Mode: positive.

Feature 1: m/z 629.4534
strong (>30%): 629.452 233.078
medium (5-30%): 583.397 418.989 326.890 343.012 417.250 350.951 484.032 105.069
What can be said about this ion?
Best ion formula, uncertain: C37H61N2O6+. This scan alone may not settle the call. Observed at 645 s.

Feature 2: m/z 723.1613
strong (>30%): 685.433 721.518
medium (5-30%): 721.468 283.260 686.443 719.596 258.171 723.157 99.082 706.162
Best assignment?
No confident match or formula. Observed at 639 s.

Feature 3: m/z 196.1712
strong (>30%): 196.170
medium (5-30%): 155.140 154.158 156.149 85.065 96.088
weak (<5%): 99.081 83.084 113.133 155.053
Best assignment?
Best ion formula, uncertain: C12H22NO+. Observed at 660 s.

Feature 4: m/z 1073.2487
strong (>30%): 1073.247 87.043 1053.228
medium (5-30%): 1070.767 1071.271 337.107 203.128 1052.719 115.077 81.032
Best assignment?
Fragments with one fitting formula: 87.043 C4H7O2+. Observed at 642 s.

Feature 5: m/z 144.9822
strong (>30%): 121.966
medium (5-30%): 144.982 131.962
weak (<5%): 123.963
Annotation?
Reads as inorganic or metal-containing ion. Confidence 0.80. Observed at 661 s.

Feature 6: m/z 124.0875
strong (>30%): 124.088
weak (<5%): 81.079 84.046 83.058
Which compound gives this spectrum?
Best ion formula, uncertain: C6H10N3+. This scan alone may not settle the call. Observed at 657 s.

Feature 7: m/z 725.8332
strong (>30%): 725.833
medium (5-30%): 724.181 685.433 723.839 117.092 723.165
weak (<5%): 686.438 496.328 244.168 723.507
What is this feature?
Fragments with one fitting formula: 117.092 C6H13O2+. Observed at 648 s.

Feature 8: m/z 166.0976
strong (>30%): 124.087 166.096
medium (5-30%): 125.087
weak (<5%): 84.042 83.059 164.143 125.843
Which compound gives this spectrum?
Mass differences fit C2H2O to 124.087. Ranked ion formulas (unconfirmed): C8H12N3O+ (score 0.17, explains 47%). Observed at 660 s.

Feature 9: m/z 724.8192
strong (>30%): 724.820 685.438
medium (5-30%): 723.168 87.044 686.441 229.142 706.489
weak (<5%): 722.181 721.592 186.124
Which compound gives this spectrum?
Fragments with one fitting formula: 87.044 C4H7O2+. Observed at 644 s.

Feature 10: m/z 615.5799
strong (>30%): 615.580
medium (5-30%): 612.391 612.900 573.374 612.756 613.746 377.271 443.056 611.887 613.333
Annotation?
Best ion formula, uncertain: C38H76N2NaO2+. This ion alone may not settle the call. Observed at 645 s.

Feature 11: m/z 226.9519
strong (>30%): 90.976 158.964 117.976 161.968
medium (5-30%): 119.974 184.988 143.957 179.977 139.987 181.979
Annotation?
Reads as inorganic or metal-containing ion. Confidence 0.80. Observed at 663 s.

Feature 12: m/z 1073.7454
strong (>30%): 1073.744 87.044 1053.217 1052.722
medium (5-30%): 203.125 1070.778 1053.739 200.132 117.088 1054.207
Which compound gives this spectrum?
Mass differences fit HF to 1053.739. Fragments with one fitting formula: 87.044 C4H7O2+. Observed at 641 s.

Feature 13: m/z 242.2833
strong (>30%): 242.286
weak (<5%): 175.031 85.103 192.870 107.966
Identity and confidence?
Best ion formula, uncertain: C16H36N+. Observed at 650 s.

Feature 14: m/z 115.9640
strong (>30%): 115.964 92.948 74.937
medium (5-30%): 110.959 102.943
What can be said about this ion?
Reads as inorganic or metal-containing ion. Confidence 0.80. Observed at 664 s.

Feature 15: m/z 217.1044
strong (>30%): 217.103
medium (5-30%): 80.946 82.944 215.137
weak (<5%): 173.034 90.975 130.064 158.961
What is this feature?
Reads as inorganic or metal-containing ion. Confidence 0.80. Observed at 656 s.

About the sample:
Species: Homo sapiens
Mass spectrometer: maXis
Material: feces
Project: Danone fermentation study
MassIVE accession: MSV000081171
